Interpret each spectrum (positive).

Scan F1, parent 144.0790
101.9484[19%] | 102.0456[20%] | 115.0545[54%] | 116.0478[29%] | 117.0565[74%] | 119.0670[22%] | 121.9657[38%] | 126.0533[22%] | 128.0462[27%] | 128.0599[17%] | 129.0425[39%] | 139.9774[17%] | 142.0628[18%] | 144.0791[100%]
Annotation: Ion formula probably C10H10N+. Retention time: 9.3 min.

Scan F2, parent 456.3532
185.1643[52%] C10H21N2O+ | 186.1677[8%] | 199.1799[48%] C11H23N2O+ | 213.1594[100%] | 214.1629[11%] | 227.1750[88%] | 228.1783[8%] | 281.2219[9%] | 282.2792[22%] C18H36NO+ | 326.2435[73%] | 327.2469[12%] | 340.2570[16%] C18H34N3O3+ | 411.3324[18%] C22H43N4O3+ (loss of CH3NO) | 439.3265[16%] C23H43N4O4+ (loss of NH3)
Annotation: Ion C23H46N5O4+, likely [M+H]+ of C23H45N5O4; structure open. Retention time: 9.5 min.

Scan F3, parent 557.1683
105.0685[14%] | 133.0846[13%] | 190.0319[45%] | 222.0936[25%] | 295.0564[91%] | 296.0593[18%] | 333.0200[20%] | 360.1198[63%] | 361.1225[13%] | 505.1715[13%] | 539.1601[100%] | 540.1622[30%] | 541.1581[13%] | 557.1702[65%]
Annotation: Tentative formulas, best first: C34H25N2O6+, score 0.32. Retention time: 9.5 min.

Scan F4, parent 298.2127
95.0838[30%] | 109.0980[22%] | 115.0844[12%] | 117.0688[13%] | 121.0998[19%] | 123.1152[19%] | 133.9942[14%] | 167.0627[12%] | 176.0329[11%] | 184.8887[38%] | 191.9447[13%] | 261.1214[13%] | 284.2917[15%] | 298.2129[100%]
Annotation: Ion formula probably C18H29NNaO+. Another ion of the same compound would help confirm this. Retention time: 10.5 min.

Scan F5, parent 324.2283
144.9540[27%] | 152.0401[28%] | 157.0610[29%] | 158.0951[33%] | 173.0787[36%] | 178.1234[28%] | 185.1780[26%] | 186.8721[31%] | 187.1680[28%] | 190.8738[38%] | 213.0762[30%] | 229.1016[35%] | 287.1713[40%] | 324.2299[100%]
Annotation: Ion formula C20H31NNaO+; adduct and structure open. Another ion of the same compound would help confirm this. Much of the strong signal is not assigned to this ion. Retention time: 11.1 min.

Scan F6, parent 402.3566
283.2626[100%] C18H35O2+ | 284.2668[19%] | 285.2684[3%] | 399.3086[1%] | 402.3566[19%] C23H48NO4+ precursor
Annotation: Likely 2-hexadecanoyloxyethyl-bis(2-hydroxyethyl)-methylazanium, CCCCCCCCCCCCCCCC(=O)OCC[N+](C)(CCO)CCO or a close isomer (C23H48NO4, [M]+). Retention time: 11.3 min.
Ranked candidates: 2-hexadecanoyloxyethyl-bis(2-hydroxyethyl)-methylazanium, CCCCCCCCCCCCCCCC(=O)OCC[N+](C)(CCO)CCO as [M]+, p=70%; 2-[2-[2-(methylamino)ethoxy]ethoxy]ethyl hexadecanoate, CCCCCCCCCCCCCCCC(=O)OCCOCCOCCNC as [M+H]+, p=3%; none of these, p=27%

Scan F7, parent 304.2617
95.0839[3%] | 103.0525[3%] | 105.0681[100%] C8H9+ | 106.0711[9%] | 109.0996[1%] | 122.0949[19%] C8H12N+ | 123.0988[1%] | 200.2010[2%] | 300.3513[1%] | 304.2632[10%] C20H34NO+ precursor
Annotation: Likely Phenylethylamide 303.3, CCCCCCCCCCCC(=O)NCCc1ccccc1 or a close isomer (C20H33NO, [M+H]+). Likely class: Fatty Acyls. Retention time: 11.7 min.
Ranked candidates for C20H33NO [M+H]+: Phenylethylamide 303.3, CCCCCCCCCCCC(=O)NCCc1ccccc1, p=79%; none of these, p=21%

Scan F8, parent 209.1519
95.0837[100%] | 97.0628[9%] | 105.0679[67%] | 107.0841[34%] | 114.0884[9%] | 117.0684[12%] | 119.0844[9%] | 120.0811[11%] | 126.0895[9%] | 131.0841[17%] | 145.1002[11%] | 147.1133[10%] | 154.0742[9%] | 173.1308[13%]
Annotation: Tentative formulas, best first: C13H21O2+, score 0.53. If C13H21O2+: peaks explained: 173.1308 C13H17+, 145.1002 C11H13+, 131.0841 C10H11+, 119.0844 C9H11+, 107.0841 C8H11+, 105.0679 C8H9+, 97.0628 C6H9O+, 95.0837 C7H11+. Losses from the precursor: 2 H2O to 173.1308. Retention time: 12.9 min.

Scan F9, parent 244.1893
95.0826[44%] | 97.0622[14%] C6H9O+ | 97.0988[90%] C7H13+ | 105.0682[100%] C8H9+ | 106.0721[62%] | 107.0836[35%] C8H11+ | 114.0881[18%] | 120.0784[23%] C8H10N+ | 121.0985[22%] C9H13+ | 135.1158[21%] C10H15+ | 139.1084[20%] | 163.1473[31%] C12H19+ (loss of CH7NO3) | 164.1483[15%] | 227.1660[13%]
Annotation: Ion formula probably C13H26NO3+. Retention time: 13.1 min.

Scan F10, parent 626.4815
125.0583[4%] | 133.0856[9%] C6H13O3+ | 146.0935[3%] | 177.1125[10%] | 185.0777[3%] | 283.2622[100%] C18H35O2+ | 284.2642[12%] | 285.2695[5%] | 339.2344[3%] | 371.2286[3%] | 455.3330[9%] | 609.4431[3%] | 623.3749[5%] | 626.4828[5%] C32H68NO10+ precursor
Annotation: Tentatively CCCCCCCCCCCCCCCC(=O)OCCOCCOCCOCCOCCOCCOCCOCCO or a related isomer (C32H64O10, [M+NH4]+). This scan alone may not settle the call. Retention time: 13.2 min.
Ranked candidates for C32H64O10 [M+NH4]+: CCCCCCCCCCCCCCCC(=O)OCCOCCOCCOCCOCCOCCOCCOCCO, p=64%; none of these, p=36%

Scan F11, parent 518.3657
133.0843[12%] | 135.1156[10%] C10H15+ | 144.0768[27%] | 158.9630[64%] | 159.0646[74%] C7H11O4+ | 160.0713[10%] | 162.9070[13%] | 175.0368[9%] C10H7O3+ | 177.1128[14%] | 381.2984[100%] C23H41O4+ | 382.3023[13%] | 408.2297[18%] | 483.3680[13%] | 516.3885[10%]
Annotation: Ion C27H52NO8+, likely [M+NH4]+ of C27H48O8; structure open. This scan alone may not settle the call. Retention time: 13.5 min.
Ranked candidates for C27H48O8 [M+NH4]+: 2,3-diacetyloxypropyl 12-acetyloxyoctadecanoate, CCCCCCC(CCCCCCCCCCC(=O)OCC(COC(C)=O)OC(C)=O)OC(C)=O, p=20%; 1,3-diacetyloxypropan-2-yl 10-acetyloxyoctadecanoate, CCCCCCCCC(CCCCCCCCC(=O)OC(COC(C)=O)COC(C)=O)OC(C)=O, p=7%; CCCCCCCC(CCCCCCCCCC(=O)OCC(COC(C)=O)OC(C)=O)OC(C)=O, p=6%; 2,3-diacetyloxypropyl 10-acetyloxyoctadecanoate, CCCCCCCCC(CCCCCCCCC(=O)OCC(COC(C)=O)OC(C)=O)OC(C)=O, p=6%; 2,3-diacetyloxypropyl 9-acetyloxyoctadecanoate, CCCCCCCCCC(CCCCCCCC(=O)OCC(COC(C)=O)OC(C)=O)OC(C)=O, p=4%; none of these, p=57%

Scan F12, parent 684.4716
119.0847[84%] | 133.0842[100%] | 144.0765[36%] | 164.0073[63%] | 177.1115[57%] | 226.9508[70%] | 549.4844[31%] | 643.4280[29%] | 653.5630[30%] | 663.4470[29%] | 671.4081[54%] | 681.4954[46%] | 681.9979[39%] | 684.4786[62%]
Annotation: Unassigned. Retention time: 14.3 min.

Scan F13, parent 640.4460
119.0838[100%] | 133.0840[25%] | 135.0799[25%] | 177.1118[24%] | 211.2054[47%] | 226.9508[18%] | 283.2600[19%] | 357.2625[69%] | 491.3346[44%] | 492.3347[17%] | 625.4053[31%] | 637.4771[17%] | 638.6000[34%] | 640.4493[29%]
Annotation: Unassigned. Retention time: 14.4 min.

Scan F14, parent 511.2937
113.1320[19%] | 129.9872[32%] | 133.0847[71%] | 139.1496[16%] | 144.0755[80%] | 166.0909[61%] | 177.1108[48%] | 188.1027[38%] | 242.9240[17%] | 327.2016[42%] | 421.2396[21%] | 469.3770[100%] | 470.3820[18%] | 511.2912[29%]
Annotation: Ion formula probably C29H45NaO4P+. Another ion of the same compound would help confirm this. Retention time: 14.5 min.

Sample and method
Organism: Xenorhabdus
Instrument: impact
Study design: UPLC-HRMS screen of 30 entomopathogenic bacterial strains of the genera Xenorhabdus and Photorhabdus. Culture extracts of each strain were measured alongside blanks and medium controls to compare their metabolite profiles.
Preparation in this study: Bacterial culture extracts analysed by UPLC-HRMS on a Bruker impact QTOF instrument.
Study: Xenorhabdus Photorhabdus GoetheUni
